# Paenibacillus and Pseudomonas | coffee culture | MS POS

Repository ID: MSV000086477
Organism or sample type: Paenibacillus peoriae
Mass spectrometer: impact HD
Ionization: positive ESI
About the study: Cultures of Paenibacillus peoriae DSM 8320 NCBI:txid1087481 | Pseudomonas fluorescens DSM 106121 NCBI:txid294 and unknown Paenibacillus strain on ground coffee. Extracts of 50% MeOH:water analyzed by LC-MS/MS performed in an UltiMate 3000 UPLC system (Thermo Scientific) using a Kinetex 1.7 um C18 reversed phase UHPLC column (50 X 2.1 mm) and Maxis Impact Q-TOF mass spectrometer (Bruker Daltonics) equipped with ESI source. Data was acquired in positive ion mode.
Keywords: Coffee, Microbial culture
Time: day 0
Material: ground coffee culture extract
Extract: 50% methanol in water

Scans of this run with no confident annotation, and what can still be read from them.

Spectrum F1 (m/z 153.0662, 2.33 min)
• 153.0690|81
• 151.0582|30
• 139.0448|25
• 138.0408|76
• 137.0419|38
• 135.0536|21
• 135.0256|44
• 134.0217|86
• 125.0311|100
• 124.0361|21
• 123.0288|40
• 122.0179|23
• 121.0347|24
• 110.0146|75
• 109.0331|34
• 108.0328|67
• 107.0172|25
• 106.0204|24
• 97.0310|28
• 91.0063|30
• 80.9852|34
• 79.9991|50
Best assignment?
Likely formula C7H8N2O2 ([M+H]+, ion C7H9N2O2+). Much of the strong signal is not assigned to this ion.

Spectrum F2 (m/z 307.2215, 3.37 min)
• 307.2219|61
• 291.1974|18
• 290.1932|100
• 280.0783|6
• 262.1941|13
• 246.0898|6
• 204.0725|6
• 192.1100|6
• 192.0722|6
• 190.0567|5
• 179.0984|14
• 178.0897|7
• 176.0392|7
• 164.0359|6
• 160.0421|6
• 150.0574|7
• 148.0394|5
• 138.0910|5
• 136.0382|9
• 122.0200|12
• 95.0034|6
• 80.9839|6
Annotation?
Mass differences fit NH3 to 290.1932. Ranked ion formulas (unconfirmed): C18H31N2S+ (24% of fragment height).

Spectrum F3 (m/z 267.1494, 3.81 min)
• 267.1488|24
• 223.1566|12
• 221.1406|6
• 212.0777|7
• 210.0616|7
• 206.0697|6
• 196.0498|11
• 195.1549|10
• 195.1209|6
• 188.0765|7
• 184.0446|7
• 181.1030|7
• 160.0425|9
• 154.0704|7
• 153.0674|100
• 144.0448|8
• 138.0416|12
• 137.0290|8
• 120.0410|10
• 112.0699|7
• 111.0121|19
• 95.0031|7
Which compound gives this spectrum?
Not annotated.

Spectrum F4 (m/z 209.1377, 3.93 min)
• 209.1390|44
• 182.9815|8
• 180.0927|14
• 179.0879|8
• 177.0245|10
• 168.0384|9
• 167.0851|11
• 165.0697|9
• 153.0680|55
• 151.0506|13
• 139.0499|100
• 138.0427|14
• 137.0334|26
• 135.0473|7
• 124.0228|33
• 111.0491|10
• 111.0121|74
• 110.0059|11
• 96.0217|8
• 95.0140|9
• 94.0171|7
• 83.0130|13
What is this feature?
Not annotated.

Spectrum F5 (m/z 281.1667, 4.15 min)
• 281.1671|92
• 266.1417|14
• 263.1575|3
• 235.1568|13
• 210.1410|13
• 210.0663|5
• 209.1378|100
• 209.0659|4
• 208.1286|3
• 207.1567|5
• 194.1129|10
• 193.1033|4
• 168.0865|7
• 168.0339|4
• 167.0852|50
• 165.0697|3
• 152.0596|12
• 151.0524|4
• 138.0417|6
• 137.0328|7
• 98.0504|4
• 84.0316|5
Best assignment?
Best ion formula, uncertain: C18H21N2O+. This scan alone may not settle the call.

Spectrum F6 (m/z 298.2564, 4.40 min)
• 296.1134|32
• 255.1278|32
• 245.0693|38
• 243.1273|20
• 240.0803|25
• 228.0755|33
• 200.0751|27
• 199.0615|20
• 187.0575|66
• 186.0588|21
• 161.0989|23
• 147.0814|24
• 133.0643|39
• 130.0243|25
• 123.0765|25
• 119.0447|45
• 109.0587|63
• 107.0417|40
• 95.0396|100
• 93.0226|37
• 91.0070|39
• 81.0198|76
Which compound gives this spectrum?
Unassigned.
